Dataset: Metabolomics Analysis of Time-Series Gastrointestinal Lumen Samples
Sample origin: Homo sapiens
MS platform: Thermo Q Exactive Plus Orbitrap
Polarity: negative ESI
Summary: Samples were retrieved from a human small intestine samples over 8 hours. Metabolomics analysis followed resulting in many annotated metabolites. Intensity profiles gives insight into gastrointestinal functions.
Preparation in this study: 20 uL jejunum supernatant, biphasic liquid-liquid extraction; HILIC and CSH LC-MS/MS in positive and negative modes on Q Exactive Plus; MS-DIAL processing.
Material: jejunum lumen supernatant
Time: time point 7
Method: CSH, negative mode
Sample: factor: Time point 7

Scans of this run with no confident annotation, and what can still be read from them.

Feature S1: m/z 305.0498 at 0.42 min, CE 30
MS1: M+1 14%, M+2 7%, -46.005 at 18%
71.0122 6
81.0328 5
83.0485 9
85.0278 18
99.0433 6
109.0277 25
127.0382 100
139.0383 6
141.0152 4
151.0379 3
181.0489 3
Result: Ion formula probably C9H12F3O8-. Another ion of the same compound would help confirm this.

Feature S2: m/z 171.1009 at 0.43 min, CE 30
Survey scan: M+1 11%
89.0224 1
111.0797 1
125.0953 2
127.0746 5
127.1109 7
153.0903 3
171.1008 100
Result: Ion formula probably C9H15O3-. This scan alone may not settle the call.

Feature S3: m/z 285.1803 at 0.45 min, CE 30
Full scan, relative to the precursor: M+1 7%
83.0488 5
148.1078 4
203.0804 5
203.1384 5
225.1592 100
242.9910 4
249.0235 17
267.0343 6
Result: Ion formula probably C14H25N2O4-. Another ion of the same compound would help confirm this. Estimated probability 0.73.
Assigned peaks: 83.0488 C5H7O-; 203.1384 C9H19N2O3- (C5H6O lost); 225.1592 C12H21N2O2- (C2H4O2 lost)
